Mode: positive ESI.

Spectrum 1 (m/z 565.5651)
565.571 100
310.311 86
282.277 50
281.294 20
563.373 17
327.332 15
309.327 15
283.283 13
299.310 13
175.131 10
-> The ion is C36H73N2O2+. This scan alone may not settle the call. Elutes at 527 s.

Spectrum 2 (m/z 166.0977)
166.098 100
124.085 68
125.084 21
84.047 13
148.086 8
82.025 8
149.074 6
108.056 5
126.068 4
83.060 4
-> The ion is C8H12N3O+. This scan alone may not settle the call. Elutes at 568 s.

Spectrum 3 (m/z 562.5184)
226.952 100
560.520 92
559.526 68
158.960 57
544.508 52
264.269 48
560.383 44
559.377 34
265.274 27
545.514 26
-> The ion is C36H68NO3+. This scan alone may not settle the call. Elutes at 562 s.

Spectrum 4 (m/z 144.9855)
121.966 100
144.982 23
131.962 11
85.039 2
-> Tentative composition C5H2N2NaS+. Much of the strong signal is not assigned to this ion. Elutes at 559 s.

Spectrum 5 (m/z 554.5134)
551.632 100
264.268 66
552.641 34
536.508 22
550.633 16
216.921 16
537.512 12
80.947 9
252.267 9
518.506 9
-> The ion is C34H68NO4+. This scan alone may not settle the call. Much of the strong signal is not assigned to this ion. Elutes at 564 s.

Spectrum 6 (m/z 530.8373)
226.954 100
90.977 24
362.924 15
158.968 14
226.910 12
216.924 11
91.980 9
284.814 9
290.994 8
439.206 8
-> Reads as salt cluster ion (C5H9O12Cl2Na7K+). This scan alone may not settle the call. Estimated probability 0.81. Elutes at 574 s.

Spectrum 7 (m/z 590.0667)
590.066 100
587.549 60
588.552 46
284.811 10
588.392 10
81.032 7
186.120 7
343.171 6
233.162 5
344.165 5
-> Reads as inorganic or metal-containing ion. This scan alone may not settle the call. Estimated probability 0.78. Elutes at 525 s.

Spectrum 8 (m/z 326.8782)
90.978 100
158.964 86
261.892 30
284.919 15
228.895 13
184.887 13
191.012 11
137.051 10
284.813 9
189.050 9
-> Reads as salt cluster ion (C2H4O4Cl2F3Na3K+). This scan alone may not settle the call. Estimated probability 0.92. Elutes at 547 s.

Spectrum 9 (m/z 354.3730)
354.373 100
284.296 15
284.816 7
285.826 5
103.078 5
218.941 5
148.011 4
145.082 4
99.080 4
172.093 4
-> Tentative composition C23H48NO+. This scan alone may not settle the call. Elutes at 514 s.

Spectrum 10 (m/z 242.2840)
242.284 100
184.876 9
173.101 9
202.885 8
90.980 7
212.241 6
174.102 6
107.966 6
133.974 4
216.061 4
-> Tentative composition C16H36N+. Elutes at 563 s.

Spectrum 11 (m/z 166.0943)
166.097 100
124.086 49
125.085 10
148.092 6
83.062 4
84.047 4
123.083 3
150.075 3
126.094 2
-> Tentative composition C10H13O2+. What was isolated is the M+1 isotope of that ion. Elutes at 570 s.

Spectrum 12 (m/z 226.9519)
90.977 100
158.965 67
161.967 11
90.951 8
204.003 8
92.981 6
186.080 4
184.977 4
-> Reads as inorganic or metal-containing ion. Estimated probability 0.80. Elutes at 544 s.

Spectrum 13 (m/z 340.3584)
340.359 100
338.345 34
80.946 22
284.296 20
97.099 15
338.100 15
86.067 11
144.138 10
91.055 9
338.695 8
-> Tentative composition C22H46NO+. Elutes at 503 s.

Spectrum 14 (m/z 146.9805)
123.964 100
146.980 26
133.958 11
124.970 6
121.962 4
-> Reads as inorganic or metal-containing ion. Estimated probability 0.80. Elutes at 564 s.

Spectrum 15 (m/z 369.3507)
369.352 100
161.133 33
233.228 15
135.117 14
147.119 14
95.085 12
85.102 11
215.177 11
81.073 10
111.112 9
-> The ion is C27H45+. This scan alone may not settle the call. Elutes at 570 s.

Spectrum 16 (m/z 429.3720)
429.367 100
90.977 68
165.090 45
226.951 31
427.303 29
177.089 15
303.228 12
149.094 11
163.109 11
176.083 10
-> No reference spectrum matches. No confident formula. Elutes at 547 s.

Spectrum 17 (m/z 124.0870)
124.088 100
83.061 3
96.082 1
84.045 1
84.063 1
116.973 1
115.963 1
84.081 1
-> The ion is C6H10N3+. This scan alone may not settle the call. Estimated probability 0.95. Elutes at 533 s.
Peak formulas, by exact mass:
83.061 C4H7N2+ loss of C2H3N
84.081 C5H10N+ loss of CN2
124.088 C6H10N3+ (precursor)

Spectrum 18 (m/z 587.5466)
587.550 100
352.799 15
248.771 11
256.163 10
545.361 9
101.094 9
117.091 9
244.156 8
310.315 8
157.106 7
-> Tentative composition C36H72N2NaO2+. This ion alone may not settle the call. Elutes at 525 s.

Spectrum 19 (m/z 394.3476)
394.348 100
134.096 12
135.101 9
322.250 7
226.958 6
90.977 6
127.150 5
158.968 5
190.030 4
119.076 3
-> The ion is C28H44N+. This scan alone may not settle the call. Elutes at 533 s.

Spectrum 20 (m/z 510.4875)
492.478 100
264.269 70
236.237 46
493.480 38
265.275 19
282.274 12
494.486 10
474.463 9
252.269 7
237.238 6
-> Likely formula C32H63NO3 ([M+H]+, ion C32H64NO3+). Likely class: Sphingolipids. This scan alone may not settle the call. Estimated probability 0.76. Elutes at 553 s.
Peak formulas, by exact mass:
236.237 C16H30N+
252.269 C17H34N+
264.269 C18H34N+
492.478 C32H62NO2+ loss of H2O

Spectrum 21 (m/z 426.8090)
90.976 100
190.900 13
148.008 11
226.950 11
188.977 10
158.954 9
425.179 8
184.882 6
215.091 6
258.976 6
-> Reads as inorganic or metal-containing ion. Estimated probability 0.65. Elutes at 563 s.

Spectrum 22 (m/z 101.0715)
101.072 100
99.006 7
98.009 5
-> Tentative composition C4H9N2O+. Elutes at 510 s.

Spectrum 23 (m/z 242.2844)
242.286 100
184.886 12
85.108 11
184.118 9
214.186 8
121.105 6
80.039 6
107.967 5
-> The ion is C16H36N+. Elutes at 503 s.

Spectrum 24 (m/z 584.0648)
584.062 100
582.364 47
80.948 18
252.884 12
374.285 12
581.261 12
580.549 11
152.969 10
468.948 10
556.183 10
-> Reads as inorganic or metal-containing ion. Estimated probability 0.65. Elutes at 573 s.

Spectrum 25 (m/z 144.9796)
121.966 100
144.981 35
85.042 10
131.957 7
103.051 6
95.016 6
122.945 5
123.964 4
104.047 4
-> Reads as inorganic or metal-containing ion. Estimated probability 0.80. Elutes at 505 s.

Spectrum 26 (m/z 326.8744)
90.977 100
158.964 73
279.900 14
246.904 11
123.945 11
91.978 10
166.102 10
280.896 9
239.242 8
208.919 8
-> Reads as inorganic or metal-containing ion. Estimated probability 0.80. Elutes at 549 s.

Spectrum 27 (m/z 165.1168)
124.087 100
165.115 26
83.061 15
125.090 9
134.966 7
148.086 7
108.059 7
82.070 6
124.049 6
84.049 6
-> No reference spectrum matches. No confident formula. Elutes at 540 s.

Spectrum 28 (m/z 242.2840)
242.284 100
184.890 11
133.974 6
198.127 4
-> The ion is C16H36N+. Elutes at 525 s.

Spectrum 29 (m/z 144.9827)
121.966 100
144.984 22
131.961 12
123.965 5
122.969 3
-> Reads as inorganic or metal-containing ion. Estimated probability 0.80. Elutes at 560 s.

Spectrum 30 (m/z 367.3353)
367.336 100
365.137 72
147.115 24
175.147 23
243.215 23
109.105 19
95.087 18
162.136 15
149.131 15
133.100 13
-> The ion is C27H43+. This scan alone may not settle the call. Much of the strong signal is not assigned to this ion. Elutes at 538 s.

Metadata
Organism or sample type: Homo sapiens
Instrument: impact
Extract: ethanol-water (9:1)
Method: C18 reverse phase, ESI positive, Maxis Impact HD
Clinical group: healthy
Material: feces
Time: day 6
Project: Malawi Legume Study
MassIVE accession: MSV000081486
